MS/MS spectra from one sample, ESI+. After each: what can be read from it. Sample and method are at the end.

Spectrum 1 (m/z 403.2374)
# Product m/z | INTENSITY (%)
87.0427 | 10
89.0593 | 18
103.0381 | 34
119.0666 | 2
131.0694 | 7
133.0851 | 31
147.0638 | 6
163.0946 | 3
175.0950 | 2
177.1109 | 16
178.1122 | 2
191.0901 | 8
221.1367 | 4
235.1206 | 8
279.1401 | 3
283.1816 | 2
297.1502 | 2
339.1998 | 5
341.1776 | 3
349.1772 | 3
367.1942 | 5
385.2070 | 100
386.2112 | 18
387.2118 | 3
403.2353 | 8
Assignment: Likely magnesium adduct ion: MgC14H36N4O6Na+. Retention time: 2.5 min.

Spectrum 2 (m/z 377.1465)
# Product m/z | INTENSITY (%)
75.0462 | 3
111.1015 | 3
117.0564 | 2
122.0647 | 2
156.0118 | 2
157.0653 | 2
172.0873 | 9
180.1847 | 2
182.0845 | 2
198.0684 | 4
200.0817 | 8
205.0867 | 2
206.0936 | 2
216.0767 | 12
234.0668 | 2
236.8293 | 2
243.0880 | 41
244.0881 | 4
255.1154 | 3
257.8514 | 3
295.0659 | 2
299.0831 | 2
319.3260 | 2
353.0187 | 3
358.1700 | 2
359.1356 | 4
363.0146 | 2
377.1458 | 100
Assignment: [M+H]+ of C17H20N4O6; best candidate, uncertain: Riboflavin, Cc1cc2nc3c(=O)[nH]c(=O)nc-3n(CC(O)C(O)C(O)CO)c2cc1C. Class: Pteridines and derivatives. Retention time: 2.5 min.
Structure candidates for C17H20N4O6 [M+H]+, most likely first: Riboflavin, Cc1cc2nc3c(=O)[nH]c(=O)nc-3n(CC(O)C(O)C(O)CO)c2cc1C: 0.61; Cc1ccc2c(nc3c(=O)[nH]c(=O)nc-3n2CC(O)C(O)C(O)CO)c1C: 0.08; something else: 0.31
Fragment ions: 157.0653 C11H9O+; 172.0873 C10H10N3+; 200.0817 C11H10N3O+ (loss of C6H11NO5); 205.0867 C12H13O3+ (loss of C5H8N4O3); 216.0767 C11H10N3O2+ (loss of C6H11NO4); 243.0880 C12H11N4O2+ (loss of C5H10O4); 295.0659 C11H11N4O6+ (loss of C6H10); 359.1356 C17H19N4O5+ (loss of H2O); 377.1458 C17H21N4O6+ (precursor)

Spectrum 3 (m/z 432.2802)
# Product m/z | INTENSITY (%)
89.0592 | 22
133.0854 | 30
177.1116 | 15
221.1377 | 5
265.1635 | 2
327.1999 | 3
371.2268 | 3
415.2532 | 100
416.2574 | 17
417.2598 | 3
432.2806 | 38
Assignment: [M+NH4]+ of C18H38O10, probably Nonaethylene glycol, OCCOCCOCCOCCOCCOCCOCCOCCOCCO. Class: Organooxygen compounds. Retention time: 2.6 min.
Structure candidates for C18H38O10 [M+NH4]+, most likely first: Nonaethylene glycol, OCCOCCOCCOCCOCCOCCOCCOCCOCCO: 0.87; something else: 0.13
Fragment ions: 89.0592 C4H9O2+; 133.0854 C6H13O3+; 221.1377 C10H21O5+; 415.2532 C18H39O10+ (loss of NH3); 432.2806 C18H42NO10+ (precursor)

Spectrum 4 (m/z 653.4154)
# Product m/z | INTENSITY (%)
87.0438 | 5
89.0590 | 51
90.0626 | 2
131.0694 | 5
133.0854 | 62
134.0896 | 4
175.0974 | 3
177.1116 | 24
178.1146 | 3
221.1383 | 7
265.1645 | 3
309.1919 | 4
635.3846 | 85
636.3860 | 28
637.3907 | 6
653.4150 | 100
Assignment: Fragments with one fitting formula: 89.0590 C4H9O2+, 87.0438 C4H7O2+. Often a marker: 89.0590 (polyethylene glycol unit); isomers are possible. Formula: undetermined. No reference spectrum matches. Retention time: 3.0 min.

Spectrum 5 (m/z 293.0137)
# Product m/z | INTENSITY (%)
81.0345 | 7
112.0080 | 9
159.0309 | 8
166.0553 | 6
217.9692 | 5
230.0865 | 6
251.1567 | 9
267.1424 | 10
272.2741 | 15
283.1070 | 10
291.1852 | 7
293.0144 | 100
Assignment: Ion formula probably C9H10N4NaO2S2+. Another ion of the same compound would help confirm this. Retention time: 2.5 min.

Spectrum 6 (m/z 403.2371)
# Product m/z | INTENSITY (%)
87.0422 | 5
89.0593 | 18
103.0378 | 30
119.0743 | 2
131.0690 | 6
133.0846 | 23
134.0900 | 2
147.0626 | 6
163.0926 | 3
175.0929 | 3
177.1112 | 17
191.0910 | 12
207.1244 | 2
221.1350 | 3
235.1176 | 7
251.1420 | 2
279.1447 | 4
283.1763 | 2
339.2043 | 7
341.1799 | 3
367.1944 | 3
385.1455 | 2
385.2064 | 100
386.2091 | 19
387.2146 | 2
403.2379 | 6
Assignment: Likely magnesium adduct ion: MgC14H36N4O6Na+. Retention time: 2.5 min.

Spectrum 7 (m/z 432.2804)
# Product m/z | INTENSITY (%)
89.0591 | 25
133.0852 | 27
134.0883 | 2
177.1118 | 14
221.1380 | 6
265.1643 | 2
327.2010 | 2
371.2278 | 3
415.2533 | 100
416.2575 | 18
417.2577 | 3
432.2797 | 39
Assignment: [M+NH4]+ of C18H38O10, probably Nonaethylene glycol, OCCOCCOCCOCCOCCOCCOCCOCCOCCO. Class: Organooxygen compounds. Retention time: 2.6 min.
Structure candidates for C18H38O10 [M+NH4]+, most likely first: Nonaethylene glycol, OCCOCCOCCOCCOCCOCCOCCOCCOCCO: 0.87; something else: 0.13
Fragment ions: 89.0591 C4H9O2+; 133.0852 C6H13O3+; 221.1380 C10H21O5+; 415.2533 C18H39O10+ (loss of NH3); 432.2797 C18H42NO10+ (precursor)

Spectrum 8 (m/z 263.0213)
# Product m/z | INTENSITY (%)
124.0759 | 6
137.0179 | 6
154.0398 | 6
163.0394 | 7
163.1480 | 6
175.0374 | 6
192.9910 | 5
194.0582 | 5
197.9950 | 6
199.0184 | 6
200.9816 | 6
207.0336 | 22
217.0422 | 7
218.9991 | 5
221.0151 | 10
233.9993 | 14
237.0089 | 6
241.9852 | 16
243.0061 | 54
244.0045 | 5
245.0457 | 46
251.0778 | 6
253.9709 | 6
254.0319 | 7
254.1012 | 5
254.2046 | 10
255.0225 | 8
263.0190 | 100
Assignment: Formula: undetermined. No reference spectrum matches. Retention time: 2.6 min.

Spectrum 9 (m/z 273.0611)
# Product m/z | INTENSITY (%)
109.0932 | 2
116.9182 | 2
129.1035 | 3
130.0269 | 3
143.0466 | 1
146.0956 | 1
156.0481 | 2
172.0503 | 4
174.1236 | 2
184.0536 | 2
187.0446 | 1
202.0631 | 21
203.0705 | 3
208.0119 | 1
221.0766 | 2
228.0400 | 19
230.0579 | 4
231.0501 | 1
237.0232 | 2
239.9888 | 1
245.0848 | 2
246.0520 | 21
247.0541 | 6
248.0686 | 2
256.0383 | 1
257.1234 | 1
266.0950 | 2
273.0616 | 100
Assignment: Ion formula probably C12H9N4O4+. A better scan would help confirm this. Retention time: 2.4 min.

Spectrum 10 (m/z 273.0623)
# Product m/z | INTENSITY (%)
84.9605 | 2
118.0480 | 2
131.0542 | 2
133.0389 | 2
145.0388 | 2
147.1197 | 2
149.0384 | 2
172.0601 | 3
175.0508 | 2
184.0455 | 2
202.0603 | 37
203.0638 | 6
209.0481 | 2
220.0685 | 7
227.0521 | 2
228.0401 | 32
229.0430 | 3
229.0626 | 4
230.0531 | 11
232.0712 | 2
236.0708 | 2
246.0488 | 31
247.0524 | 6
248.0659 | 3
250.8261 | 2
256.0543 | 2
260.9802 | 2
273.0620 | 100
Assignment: Likely formula C12H8N4O4 ([M+H]+, ion C12H9N4O4+). A better scan would help confirm this. Retention time: 2.4 min.
Fragment ions: 133.0389 C7H5N2O+ (loss of C5H4N2O3); 145.0388 C8H5N2O+ (loss of C4H4N2O3); 175.0508 C9H7N2O2+ (loss of C3H2N2O2); 202.0603 C10H8N3O2+ (loss of C2HNO2); 228.0401 C11H6N3O3+ (loss of CH3NO); 273.0620 C12H9N4O4+ (precursor)

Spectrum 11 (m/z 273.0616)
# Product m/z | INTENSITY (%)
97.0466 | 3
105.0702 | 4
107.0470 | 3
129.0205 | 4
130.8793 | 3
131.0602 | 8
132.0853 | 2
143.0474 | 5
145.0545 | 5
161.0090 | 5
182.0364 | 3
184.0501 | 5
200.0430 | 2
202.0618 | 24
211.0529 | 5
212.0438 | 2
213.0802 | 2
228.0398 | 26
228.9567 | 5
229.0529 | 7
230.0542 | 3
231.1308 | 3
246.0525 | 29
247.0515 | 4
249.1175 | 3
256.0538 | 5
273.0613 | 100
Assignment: Likely formula C12H8N4O4 ([M+H]+, ion C12H9N4O4+). Retention time: 2.3 min.
Fragment ions: 107.0470 C5H5N3+•; 131.0602 C8H7N2+ (loss of C4H2N2O4); 143.0474 C8H5N3+•; 184.0501 C10H6N3O+ (loss of C2H3NO3); 202.0618 C10H8N3O2+ (loss of C2HNO2); 212.0438 C11H6N3O2+ (loss of CH3NO2); 228.0398 C11H6N3O3+ (loss of CH3NO); 273.0613 C12H9N4O4+ (precursor)

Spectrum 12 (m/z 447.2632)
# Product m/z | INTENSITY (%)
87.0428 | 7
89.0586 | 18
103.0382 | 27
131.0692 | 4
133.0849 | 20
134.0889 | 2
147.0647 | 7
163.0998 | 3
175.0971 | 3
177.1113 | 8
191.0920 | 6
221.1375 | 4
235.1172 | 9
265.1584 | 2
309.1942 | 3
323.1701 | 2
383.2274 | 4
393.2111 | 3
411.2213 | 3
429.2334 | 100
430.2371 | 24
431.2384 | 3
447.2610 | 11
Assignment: Fragments with one fitting formula: 103.0382 C4H7O3+, 89.0586 C4H9O2+, 87.0428 C4H7O2+. Often a marker: 89.0586 (polyethylene glycol unit); isomers are possible. Formula: undetermined. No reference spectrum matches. Retention time: 2.6 min.

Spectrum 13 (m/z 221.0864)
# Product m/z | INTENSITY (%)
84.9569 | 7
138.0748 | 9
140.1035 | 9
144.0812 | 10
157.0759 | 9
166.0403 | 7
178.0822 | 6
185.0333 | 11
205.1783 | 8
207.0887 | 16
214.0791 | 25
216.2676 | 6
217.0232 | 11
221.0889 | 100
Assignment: Fragments with one fitting formula: 157.0759 C10H9N2+, 144.0812 C10H10N+. Formula: undetermined. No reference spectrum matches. Retention time: 2.5 min.

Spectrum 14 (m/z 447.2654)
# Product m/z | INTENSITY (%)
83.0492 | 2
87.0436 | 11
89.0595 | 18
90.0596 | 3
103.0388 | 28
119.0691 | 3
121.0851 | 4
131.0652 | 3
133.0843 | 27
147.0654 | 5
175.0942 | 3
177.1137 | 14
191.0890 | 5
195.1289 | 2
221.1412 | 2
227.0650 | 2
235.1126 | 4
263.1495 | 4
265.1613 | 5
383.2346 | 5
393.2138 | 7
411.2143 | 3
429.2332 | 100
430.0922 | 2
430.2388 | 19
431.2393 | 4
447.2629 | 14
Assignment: Fragments with one fitting formula: 103.0388 C4H7O3+, 89.0595 C4H9O2+, 87.0436 C4H7O2+. Often a marker: 89.0595 (polyethylene glycol unit); isomers are possible. Formula: undetermined. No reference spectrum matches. Retention time: 2.7 min.

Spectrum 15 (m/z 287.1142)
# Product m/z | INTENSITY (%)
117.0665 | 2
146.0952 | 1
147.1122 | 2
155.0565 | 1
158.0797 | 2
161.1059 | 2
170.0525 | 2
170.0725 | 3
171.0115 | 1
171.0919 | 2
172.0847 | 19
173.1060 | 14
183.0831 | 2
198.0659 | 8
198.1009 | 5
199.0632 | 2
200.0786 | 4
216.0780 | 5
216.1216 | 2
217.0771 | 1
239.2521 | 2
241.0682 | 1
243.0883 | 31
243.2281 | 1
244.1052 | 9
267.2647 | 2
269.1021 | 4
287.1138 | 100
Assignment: The ion is C14H15N4O3+. Retention time: 2.7 min.

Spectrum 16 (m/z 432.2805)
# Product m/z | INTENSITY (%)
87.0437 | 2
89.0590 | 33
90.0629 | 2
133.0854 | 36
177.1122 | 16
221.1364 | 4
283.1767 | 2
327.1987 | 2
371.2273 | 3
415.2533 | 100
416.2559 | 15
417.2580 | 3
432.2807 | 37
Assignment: [M+NH4]+ of C18H38O10, probably Nonaethylene glycol, OCCOCCOCCOCCOCCOCCOCCOCCOCCO. Class: Organooxygen compounds. Retention time: 2.6 min.
Structure candidates for C18H38O10 [M+NH4]+, most likely first: Nonaethylene glycol, OCCOCCOCCOCCOCCOCCOCCOCCOCCO: 0.87; something else: 0.13
Fragment ions: 89.0590 C4H9O2+; 133.0854 C6H13O3+; 415.2533 C18H39O10+ (loss of NH3); 432.2807 C18H42NO10+ (precursor)

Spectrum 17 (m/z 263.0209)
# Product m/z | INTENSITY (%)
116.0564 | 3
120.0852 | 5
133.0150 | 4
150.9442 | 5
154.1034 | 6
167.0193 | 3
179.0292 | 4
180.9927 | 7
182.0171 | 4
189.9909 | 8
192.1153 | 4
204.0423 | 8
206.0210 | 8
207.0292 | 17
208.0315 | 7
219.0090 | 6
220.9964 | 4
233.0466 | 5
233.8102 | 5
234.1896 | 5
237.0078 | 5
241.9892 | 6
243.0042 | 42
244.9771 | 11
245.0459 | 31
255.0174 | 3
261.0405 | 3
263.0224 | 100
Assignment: Ion formula probably C12H8ClN2O3+. A better scan would help confirm this. Much of the strong signal is not assigned to this ion. Retention time: 2.6 min.

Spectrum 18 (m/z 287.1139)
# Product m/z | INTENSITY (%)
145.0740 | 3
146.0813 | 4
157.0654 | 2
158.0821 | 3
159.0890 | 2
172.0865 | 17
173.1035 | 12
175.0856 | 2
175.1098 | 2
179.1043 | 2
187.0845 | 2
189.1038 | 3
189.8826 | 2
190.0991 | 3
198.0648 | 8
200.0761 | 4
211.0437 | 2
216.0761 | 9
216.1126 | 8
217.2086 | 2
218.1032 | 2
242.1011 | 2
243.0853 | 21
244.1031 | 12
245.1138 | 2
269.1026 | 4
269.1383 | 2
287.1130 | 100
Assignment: The ion is C14H15N4O3+. Retention time: 2.6 min.

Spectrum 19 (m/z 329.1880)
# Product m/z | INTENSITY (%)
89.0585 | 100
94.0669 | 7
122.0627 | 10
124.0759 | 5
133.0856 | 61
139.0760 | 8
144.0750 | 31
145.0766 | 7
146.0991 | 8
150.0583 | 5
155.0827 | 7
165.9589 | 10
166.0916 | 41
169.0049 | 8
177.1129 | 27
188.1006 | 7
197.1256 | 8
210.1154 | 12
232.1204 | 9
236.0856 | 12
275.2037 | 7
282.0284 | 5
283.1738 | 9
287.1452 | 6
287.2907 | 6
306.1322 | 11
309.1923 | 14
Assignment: Ion formula probably C19H25N2O3+. A better scan would help confirm this. Retention time: 3.0 min.
Fragment ions: 124.0759 C7H10NO+; 139.0760 C8H11O2+ (loss of C11H14N2O); 210.1154 C14H14N2+•

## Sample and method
Organism: Homo sapiens
Instrument: maXis
Study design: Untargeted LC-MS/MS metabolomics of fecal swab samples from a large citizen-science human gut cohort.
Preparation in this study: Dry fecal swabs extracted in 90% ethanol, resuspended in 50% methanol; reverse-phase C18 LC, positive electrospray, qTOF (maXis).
Clinical group: unhealthy (not otherwise specified)
Material: feces
Extract: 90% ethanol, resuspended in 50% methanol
Study: AmericanGut3K dataset
Repository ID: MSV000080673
